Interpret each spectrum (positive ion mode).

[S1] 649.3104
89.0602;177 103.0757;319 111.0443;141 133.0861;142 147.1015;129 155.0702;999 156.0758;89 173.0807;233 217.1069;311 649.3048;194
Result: Tentative composition C30H49O15+. Estimated probability 0.66. Retention 4.2 min.
Peak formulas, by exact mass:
- m/z 649.3048 precursor
- m/z 217.1069 C10H17O5+
- m/z 173.0807 C8H13O4+
- m/z 147.1015 C7H15O3+
- m/z 111.0443 C6H7O2+
- m/z 103.0757 C5H11O2+
- m/z 89.0602 C4H9O2+
Structure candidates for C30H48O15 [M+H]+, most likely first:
- O=C1CCCCC(=O)OCCOCCOC(=O)CCCCC(=O)OCCOCCOC(=O)CCCCC(=O)OCCOCCO1 (in silico) (0.22)
- other (0.78)

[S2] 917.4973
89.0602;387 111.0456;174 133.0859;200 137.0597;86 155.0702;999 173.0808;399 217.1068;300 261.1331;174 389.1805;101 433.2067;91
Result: Fragments with one fitting formula: 111.0456 C6H7O2+, 89.0602 C4H9O2+. Commonly read as 89.0602 (polyethylene glycol unit), though other structures fit. Retention 4.5 min.

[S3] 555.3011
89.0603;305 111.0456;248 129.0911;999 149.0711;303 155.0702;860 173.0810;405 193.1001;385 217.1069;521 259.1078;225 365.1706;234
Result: Fragments with one fitting formula: 111.0456 C6H7O2+, 89.0603 C4H9O2+. Commonly read as 89.0603 (polyethylene glycol unit), though other structures fit. Retention 4.8 min.

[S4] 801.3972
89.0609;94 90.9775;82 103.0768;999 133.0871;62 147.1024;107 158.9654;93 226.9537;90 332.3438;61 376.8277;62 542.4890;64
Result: Fragments with one fitting formula: 103.0768 C5H11O2+, 89.0609 C4H9O2+. Retention 10.9 min.

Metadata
Source: Homo sapiens
Mass spectrometer: Q Exactive
Study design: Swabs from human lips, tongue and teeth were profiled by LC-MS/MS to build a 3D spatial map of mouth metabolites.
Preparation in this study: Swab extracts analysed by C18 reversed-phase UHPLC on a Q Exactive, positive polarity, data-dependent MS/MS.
Material: mouth swab
Method: C18 RP-UHPLC, Q Exactive, positive mode
Dataset: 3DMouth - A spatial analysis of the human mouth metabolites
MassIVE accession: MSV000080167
